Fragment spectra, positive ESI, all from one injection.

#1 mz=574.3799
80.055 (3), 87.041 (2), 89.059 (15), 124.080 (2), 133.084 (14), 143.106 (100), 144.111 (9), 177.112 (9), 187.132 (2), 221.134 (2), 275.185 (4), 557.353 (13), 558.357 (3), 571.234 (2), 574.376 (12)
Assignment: Tentatively CCCCCC(=O)OCCOCCOCCOCCOCCOCCOCCOCCOCCOCCO (C26H52O12, [M+NH4]+). Likely class: Fatty Acyls. Observed at 200 s.
Peak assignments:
- 89.059 = C4H9O2+
- 143.106 = C8H15O2+
- 177.112 = C8H17O4+
- 275.185 = C14H27O5+
- 557.353 = C26H53O12+ (NH3 lost)
- 574.376 = C26H56NO12+ (precursor)
Chance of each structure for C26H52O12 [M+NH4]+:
- CCCCCC(=O)OCCOCCOCCOCCOCCOCCOCCOCCOCCOCCO 70%
- CCC(C)(C)C(=O)OCCOCCOCCOCCOCCOCCOCCOCCOCCOCCO 4%
- none of these 26%

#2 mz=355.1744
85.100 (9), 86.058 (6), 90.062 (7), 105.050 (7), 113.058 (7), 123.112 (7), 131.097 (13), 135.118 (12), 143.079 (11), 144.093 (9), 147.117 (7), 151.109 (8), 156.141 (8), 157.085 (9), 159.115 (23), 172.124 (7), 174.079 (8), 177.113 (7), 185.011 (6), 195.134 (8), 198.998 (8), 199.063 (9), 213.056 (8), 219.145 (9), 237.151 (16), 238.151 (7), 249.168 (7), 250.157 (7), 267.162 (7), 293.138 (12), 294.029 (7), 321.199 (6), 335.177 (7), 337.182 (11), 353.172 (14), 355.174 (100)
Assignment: Low-mass fragments fit 147.117 C11H15+, 135.118 C10H15+, 85.100 C6H13+. Formula: undetermined. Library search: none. Observed at 218 s.

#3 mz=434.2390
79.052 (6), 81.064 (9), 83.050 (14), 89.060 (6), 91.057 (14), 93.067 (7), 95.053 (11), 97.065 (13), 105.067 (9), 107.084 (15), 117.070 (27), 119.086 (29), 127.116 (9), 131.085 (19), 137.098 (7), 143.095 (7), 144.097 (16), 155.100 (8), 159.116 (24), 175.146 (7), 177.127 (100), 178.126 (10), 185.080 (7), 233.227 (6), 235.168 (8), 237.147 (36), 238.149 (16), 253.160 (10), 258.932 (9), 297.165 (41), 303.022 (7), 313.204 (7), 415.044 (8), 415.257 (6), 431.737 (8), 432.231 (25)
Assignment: Likely formula C20H32O9 ([M+NH4]+, ion C20H36NO9+). Observed at 210 s.
Peak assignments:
- 83.050 = C5H7O+
- 89.060 = C4H9O2+
- 97.065 = C6H9O+
- 117.070 = C9H9+
- 119.086 = C9H11+
- 131.085 = C10H11+
- 159.116 = C12H15+
- 177.127 = C12H17O+
- 185.080 = C9H13O4+
- 233.227 = C17H29+
- 235.168 = C15H23O2+
- 237.147 = C14H21O3+

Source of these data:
Species: Homo sapiens
Mass spectrometer: maXis
Sample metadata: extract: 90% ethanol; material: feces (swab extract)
Dataset: AMG 500 09202016
